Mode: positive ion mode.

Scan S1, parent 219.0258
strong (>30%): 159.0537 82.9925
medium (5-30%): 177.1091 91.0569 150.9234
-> Reads as inorganic or metal-containing ion. A better scan would help confirm this. Estimated probability 0.76. It comes off at 112 s.

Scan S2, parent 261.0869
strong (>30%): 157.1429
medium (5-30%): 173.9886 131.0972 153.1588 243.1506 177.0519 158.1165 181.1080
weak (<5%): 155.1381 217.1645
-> Composition C8H18N2NaO4S+; not identified further. A better scan would help confirm this. Some main peaks are unassigned, so the spectrum may be mixed. It comes off at 113 s.

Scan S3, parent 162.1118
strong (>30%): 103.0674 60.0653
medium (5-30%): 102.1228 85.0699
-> Ion formula probably C7H16NO3+. A better scan would help confirm this. Some main peaks are unassigned, so the spectrum may be mixed. It comes off at 113 s.

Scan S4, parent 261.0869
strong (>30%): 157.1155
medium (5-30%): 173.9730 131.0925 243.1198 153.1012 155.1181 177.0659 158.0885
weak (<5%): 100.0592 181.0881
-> Composition C8H18N2NaO4S+; not identified further. A better scan would help confirm this. It comes off at 113 s.

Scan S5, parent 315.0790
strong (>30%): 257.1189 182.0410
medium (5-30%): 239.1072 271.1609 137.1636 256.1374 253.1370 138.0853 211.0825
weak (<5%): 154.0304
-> Ion formula probably C10H16N2NaO8+. Some main peaks are unassigned, so the spectrum may be mixed. It comes off at 114 s.

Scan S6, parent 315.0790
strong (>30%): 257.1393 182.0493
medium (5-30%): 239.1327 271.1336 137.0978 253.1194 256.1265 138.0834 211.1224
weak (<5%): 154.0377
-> Composition C10H16N2NaO8+; not identified further. A better scan would help confirm this. Some main peaks are unassigned, so the spectrum may be mixed. It comes off at 114 s.

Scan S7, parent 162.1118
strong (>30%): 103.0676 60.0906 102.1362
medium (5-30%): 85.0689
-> Composition C7H16NO3+; not identified further. A better scan would help confirm this. Some main peaks are unassigned, so the spectrum may be mixed. It comes off at 115 s.

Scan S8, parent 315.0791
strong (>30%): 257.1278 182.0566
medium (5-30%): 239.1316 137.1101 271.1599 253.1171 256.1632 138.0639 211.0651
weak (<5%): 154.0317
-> Ion formula probably C10H16N2NaO8+. A better scan would help confirm this. Some main peaks are unassigned, so the spectrum may be mixed. It comes off at 116 s.

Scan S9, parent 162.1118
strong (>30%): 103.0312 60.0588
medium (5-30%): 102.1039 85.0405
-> Composition C7H16NO3+; not identified further. A better scan would help confirm this. Some main peaks are unassigned, so the spectrum may be mixed. It comes off at 116 s.

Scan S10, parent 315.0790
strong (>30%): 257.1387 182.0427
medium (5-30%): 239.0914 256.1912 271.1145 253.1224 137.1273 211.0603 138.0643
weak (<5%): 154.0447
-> Ion formula probably C10H16N2NaO8+. A better scan would help confirm this. Some main peaks are unassigned, so the spectrum may be mixed. It comes off at 117 s.

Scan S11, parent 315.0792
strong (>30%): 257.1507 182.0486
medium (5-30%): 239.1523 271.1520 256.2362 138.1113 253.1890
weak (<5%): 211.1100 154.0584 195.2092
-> Composition C10H16N2NaO8+; not identified further. A better scan would help confirm this. Some main peaks are unassigned, so the spectrum may be mixed. It comes off at 117 s.

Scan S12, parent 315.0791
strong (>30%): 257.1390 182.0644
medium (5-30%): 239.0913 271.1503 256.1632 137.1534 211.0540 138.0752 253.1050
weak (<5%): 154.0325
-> Ion formula probably C10H16N2NaO8+. A better scan would help confirm this. Some main peaks are unassigned, so the spectrum may be mixed. It comes off at 118 s.

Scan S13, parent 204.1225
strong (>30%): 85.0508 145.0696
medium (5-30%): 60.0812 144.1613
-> Composition C9H18NO4+; not identified further. A better scan would help confirm this. Estimated probability 0.97. It comes off at 118 s.

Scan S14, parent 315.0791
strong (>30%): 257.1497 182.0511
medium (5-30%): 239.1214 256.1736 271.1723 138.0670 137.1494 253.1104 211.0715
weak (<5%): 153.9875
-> Composition C10H16N2NaO8+; not identified further. A better scan would help confirm this. Some main peaks are unassigned, so the spectrum may be mixed. It comes off at 119 s.

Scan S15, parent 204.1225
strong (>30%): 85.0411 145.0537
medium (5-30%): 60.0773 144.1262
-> Composition C9H18NO4+; not identified further. A better scan would help confirm this. Some main peaks are unassigned, so the spectrum may be mixed. It comes off at 119 s.

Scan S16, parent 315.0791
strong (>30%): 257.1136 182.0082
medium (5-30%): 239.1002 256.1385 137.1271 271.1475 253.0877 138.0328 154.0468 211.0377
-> Composition C10H16N2NaO8+; not identified further. A better scan would help confirm this. Some main peaks are unassigned, so the spectrum may be mixed. It comes off at 120 s.

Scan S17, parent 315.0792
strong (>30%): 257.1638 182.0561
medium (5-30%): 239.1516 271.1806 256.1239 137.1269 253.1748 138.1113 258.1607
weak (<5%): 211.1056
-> Ion formula probably C10H16N2NaO8+. A better scan would help confirm this. Some main peaks are unassigned, so the spectrum may be mixed. It comes off at 121 s.

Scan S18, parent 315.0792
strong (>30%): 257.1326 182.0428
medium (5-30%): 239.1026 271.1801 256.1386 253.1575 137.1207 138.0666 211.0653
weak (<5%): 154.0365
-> Composition C10H16N2NaO8+; not identified further. A better scan would help confirm this. Some main peaks are unassigned, so the spectrum may be mixed. It comes off at 122 s.

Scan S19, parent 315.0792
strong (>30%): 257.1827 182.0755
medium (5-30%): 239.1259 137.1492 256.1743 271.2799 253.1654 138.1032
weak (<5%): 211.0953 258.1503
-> Ion formula probably C10H16N2NaO8+. A better scan would help confirm this. Some main peaks are unassigned, so the spectrum may be mixed. It comes off at 122 s.

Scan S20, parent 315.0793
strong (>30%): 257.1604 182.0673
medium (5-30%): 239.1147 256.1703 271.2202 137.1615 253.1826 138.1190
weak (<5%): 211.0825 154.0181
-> Ion formula probably C10H16N2NaO8+. A better scan would help confirm this. Some main peaks are unassigned, so the spectrum may be mixed. It comes off at 123 s.

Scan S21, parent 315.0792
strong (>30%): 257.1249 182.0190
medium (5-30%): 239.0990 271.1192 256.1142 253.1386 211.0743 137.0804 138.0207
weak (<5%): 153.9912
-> Ion formula probably C10H16N2NaO8+. A better scan would help confirm this. Some main peaks are unassigned, so the spectrum may be mixed. It comes off at 124 s.

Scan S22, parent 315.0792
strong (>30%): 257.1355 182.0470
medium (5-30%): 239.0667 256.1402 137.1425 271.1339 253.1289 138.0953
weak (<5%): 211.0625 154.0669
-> Ion formula probably C10H16N2NaO8+. A better scan would help confirm this. Some main peaks are unassigned, so the spectrum may be mixed. It comes off at 125 s.

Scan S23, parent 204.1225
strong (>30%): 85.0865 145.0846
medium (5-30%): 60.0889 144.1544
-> Composition C9H18NO4+; not identified further. A better scan would help confirm this. It comes off at 125 s.

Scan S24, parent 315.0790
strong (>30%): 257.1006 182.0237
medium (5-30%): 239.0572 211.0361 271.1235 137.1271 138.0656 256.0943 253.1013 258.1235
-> Ion formula probably C10H16N2NaO8+. A better scan would help confirm this. Some main peaks are unassigned, so the spectrum may be mixed. It comes off at 126 s.

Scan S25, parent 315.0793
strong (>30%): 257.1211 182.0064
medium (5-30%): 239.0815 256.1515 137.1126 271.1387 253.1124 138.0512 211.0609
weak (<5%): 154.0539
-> Ion formula probably C10H16N2NaO8+. A better scan would help confirm this. Some main peaks are unassigned, so the spectrum may be mixed. It comes off at 127 s.

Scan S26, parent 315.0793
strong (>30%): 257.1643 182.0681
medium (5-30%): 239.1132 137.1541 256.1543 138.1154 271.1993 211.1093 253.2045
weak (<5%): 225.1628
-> Ion formula probably C10H16N2NaO8+. A better scan would help confirm this. Some main peaks are unassigned, so the spectrum may be mixed. It comes off at 127 s.

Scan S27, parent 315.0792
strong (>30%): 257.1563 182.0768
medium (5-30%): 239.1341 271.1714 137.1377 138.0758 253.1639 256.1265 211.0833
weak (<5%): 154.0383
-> Ion formula probably C10H16N2NaO8+. A better scan would help confirm this. Some main peaks are unassigned, so the spectrum may be mixed. It comes off at 128 s.

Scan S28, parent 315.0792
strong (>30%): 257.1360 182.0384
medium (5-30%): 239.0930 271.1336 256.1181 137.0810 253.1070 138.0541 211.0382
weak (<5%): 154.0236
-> Ion formula probably C10H16N2NaO8+. Some main peaks are unassigned, so the spectrum may be mixed. It comes off at 129 s.

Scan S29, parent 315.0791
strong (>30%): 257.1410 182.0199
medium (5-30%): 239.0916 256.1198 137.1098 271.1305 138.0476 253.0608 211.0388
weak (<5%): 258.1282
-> Ion formula probably C10H16N2NaO8+. A better scan would help confirm this. Some main peaks are unassigned, so the spectrum may be mixed. It comes off at 130 s.

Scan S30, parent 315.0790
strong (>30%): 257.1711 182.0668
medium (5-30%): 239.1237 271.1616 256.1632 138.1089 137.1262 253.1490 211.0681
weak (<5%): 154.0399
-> Ion formula probably C10H16N2NaO8+. A better scan would help confirm this. Some main peaks are unassigned, so the spectrum may be mixed. It comes off at 131 s.

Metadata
Species: Homo sapiens
Instrument: LTQ Orbitrap Velos (Thermo Scientific)
Material: maternal plasma
Project: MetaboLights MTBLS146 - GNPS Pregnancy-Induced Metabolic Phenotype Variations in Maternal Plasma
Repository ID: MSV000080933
